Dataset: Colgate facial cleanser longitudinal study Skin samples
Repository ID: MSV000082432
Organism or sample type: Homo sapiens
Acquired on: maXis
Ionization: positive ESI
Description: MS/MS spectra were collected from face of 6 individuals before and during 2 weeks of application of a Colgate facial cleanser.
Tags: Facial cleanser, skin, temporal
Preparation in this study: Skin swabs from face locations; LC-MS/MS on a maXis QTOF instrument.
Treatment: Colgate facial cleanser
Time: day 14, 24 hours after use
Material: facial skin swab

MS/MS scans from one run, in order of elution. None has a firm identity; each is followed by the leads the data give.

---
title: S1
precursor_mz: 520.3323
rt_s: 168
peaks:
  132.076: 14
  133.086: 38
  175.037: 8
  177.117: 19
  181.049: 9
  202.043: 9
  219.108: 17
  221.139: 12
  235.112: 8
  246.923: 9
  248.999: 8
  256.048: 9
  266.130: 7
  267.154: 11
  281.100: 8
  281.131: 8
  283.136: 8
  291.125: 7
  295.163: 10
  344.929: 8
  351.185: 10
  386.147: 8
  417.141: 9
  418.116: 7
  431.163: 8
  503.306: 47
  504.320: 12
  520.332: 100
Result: Likely undecaethylene glycol, OCCOCCOCCOCCOCCOCCOCCOCCOCCOCCOCCO (C22H46O12, [M+NH4]+).

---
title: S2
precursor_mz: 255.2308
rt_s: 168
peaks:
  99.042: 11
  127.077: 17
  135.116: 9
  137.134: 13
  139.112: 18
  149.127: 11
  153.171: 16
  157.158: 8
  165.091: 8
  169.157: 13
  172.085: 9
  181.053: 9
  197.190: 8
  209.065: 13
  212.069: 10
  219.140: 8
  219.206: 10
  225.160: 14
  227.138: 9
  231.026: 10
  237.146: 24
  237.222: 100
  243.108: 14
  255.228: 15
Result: Ion C16H31O2+, likely [M+H]+ of C16H30O2; structure open.

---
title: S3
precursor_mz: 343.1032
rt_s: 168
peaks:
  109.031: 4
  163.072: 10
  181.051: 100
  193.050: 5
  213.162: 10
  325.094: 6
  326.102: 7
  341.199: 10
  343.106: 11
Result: Tentative composition C15H19O9+. A better scan would help confirm this.

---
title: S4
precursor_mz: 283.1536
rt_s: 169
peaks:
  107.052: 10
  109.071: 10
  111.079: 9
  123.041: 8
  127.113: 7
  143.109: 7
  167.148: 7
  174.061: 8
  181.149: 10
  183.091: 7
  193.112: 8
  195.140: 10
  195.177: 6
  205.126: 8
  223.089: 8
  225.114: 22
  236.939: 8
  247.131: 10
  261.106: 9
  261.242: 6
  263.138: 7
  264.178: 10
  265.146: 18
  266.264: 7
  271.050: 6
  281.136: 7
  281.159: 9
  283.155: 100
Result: Tentative composition C15H23O5+. A better scan would help confirm this.

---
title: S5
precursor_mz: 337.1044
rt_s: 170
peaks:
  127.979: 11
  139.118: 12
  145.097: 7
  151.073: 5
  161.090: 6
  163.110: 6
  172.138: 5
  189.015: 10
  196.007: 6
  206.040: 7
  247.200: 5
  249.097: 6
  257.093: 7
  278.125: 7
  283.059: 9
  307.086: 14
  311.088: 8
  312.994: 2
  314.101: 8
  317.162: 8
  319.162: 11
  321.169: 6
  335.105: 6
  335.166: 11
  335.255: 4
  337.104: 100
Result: Tentative composition C18H18NaO5+. This ion alone may not settle the call.

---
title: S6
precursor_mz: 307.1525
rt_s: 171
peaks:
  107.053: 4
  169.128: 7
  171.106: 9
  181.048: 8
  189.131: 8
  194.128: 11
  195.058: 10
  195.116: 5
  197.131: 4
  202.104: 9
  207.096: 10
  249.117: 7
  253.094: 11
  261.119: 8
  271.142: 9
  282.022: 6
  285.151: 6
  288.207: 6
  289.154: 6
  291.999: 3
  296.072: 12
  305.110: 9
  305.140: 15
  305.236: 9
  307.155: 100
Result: Tentative composition C17H23O5+. A better scan would help confirm this.

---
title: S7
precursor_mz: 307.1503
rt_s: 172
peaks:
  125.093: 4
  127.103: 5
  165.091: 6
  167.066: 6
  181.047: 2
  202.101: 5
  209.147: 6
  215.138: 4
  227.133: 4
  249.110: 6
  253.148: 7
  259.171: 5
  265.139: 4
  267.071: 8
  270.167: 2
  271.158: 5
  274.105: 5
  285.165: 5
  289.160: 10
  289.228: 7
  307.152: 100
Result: Tentative composition C15H24NaO5+. A better scan would help confirm this.

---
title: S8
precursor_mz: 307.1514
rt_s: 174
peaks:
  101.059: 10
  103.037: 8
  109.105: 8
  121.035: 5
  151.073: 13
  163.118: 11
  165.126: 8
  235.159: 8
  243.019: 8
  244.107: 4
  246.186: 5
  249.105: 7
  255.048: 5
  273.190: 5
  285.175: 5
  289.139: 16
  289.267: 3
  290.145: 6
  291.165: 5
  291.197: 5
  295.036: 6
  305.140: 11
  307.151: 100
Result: Tentative composition C15H24NaO5+. A better scan would help confirm this.

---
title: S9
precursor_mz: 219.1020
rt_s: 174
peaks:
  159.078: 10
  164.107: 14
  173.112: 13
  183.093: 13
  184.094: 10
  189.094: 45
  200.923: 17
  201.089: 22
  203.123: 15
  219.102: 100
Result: Composition C13H15O3+; not identified further. A better scan would help confirm this.

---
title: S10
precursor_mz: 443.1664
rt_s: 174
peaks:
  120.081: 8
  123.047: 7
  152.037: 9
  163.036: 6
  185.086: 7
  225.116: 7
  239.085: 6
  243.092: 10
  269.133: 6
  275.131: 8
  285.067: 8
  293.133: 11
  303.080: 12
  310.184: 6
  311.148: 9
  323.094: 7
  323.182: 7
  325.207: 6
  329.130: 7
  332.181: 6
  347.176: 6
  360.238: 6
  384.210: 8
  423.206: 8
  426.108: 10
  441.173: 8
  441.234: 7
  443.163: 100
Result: Small ions: 120.081 C8H10N+. Commonly read as 120.081 (phenylalanine immonium), though other structures fit. Candidate ion formulas, none certain: C23H28ClN4OS+ (75% of fragment height). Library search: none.

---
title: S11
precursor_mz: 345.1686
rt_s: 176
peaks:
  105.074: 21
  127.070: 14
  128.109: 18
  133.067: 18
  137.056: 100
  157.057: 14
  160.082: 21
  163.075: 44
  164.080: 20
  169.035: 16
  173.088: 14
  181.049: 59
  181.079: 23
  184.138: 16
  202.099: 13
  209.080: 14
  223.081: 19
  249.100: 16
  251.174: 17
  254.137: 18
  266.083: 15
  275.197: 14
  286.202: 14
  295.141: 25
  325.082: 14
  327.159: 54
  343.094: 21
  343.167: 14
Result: Composition C20H25O5+; not identified further. A better scan would help confirm this. Some main peaks are unassigned, so the spectrum may be mixed.

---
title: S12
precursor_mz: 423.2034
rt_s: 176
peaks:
  107.043: 5
  107.963: 5
  151.077: 6
  163.074: 11
  164.076: 7
  167.069: 100  # C9H11O3+
  168.077: 13
  175.071: 5
  180.083: 5
  181.090: 10
  185.008: 7  # C7H5O6+
  187.075: 8  # C12H11O2+
  192.078: 5
  193.087: 12
  219.104: 8
  223.128: 6
  233.122: 7
  237.106: 7
  249.108: 8
  251.128: 5  # C14H19O4+ loss of C8H12O4
  355.157: 17
  359.207: 4
  387.132: 6
  387.180: 13  # C22H27O6+ loss of 2 H2O
  388.161: 5
  405.192: 30  # C22H29O7+ loss of H2O
  406.194: 14
  421.194: 6
Result: Ion C22H31O8+, likely [M+H]+ of C22H30O8; structure open. A better scan would help confirm this. Estimated probability 0.75.
Possible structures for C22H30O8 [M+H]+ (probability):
  5,5'-Dimethoxysecoisolariciresinol, COc1cc(CC(CO)C(CO)Cc2cc(OC)c(O)c(OC)c2)cc(OC)c1O (21%)
  none of these (79%)

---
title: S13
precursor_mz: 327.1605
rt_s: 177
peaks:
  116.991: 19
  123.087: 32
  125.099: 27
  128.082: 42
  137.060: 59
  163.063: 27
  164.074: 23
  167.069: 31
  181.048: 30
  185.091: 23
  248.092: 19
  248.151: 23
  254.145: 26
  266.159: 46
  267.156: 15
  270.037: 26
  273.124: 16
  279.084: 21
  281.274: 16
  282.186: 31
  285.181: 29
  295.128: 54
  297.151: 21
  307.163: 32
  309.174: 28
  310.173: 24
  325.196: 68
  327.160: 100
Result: Composition C20H23O4+; not identified further. A better scan would help confirm this. Some main peaks are unassigned, so the spectrum may be mixed.

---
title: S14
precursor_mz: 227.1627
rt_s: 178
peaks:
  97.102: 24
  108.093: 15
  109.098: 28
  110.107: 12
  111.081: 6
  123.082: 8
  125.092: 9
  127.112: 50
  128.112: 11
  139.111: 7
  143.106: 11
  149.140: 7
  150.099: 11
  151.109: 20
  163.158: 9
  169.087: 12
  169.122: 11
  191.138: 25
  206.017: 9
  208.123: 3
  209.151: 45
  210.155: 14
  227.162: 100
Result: Tentative composition C13H23O3+.

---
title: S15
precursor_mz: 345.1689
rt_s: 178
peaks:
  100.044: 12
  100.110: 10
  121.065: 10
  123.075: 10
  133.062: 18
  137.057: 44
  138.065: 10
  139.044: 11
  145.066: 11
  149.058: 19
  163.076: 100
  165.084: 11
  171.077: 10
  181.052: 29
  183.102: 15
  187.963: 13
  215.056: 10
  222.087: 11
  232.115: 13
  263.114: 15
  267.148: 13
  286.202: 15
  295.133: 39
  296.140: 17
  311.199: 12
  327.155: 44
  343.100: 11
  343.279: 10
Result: Composition C20H25O5+; not identified further. Some main peaks are unassigned, so the spectrum may be mixed.

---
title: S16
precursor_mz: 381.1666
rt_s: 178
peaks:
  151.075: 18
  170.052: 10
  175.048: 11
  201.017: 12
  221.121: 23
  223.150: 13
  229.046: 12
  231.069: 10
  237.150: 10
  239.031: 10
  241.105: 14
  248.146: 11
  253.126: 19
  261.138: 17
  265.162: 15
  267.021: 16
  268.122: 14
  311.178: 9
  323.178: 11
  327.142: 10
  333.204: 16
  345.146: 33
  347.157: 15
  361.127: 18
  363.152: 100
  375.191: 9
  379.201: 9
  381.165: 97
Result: Tentative composition C21H26NaO5+.

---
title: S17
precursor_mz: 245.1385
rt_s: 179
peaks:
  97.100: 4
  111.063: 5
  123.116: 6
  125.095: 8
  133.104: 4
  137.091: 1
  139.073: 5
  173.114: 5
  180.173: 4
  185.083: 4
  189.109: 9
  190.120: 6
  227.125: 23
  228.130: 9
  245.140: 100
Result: Tentative composition C12H21O5+. A better scan would help confirm this.

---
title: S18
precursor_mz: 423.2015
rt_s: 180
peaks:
  161.060: 6  # C10H9O2+
  163.075: 11  # C10H11O2+
  167.071: 100  # C9H11O3+
  168.076: 8
  179.071: 6  # C10H11O3+
  193.086: 13  # C11H13O3+
  219.107: 6
  233.117: 6  # C14H17O3+ loss of C8H14O5
  237.112: 6  # C13H17O4+ loss of C9H14O4
  355.156: 15  # C21H23O5+ loss of CH8O3
  356.155: 5
  387.180: 22  # C22H27O6+ loss of 2 H2O
  388.185: 4
  405.192: 28  # C22H29O7+ loss of H2O
  406.194: 4
  423.202: 5  # C22H31O8+ precursor
Result: Tentatively 5,5'-Dimethoxysecoisolariciresinol, COc1cc(CC(CO)C(CO)Cc2cc(OC)c(O)c(OC)c2)cc(OC)c1O (C22H30O8, [M+H]+). Estimated probability 0.57.
Possible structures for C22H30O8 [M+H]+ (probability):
  5,5'-Dimethoxysecoisolariciresinol, COc1cc(CC(CO)C(CO)Cc2cc(OC)c(O)c(OC)c2)cc(OC)c1O (57%)
  none of these (43%)

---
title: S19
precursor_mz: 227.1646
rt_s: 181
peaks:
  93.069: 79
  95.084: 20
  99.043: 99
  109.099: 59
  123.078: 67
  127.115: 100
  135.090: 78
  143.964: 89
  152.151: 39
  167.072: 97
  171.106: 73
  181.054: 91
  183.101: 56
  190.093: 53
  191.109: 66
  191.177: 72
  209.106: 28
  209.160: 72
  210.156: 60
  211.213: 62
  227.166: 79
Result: Composition C13H23O3+; not identified further. A better scan would help confirm this. Some main peaks are unassigned, so the spectrum may be mixed.
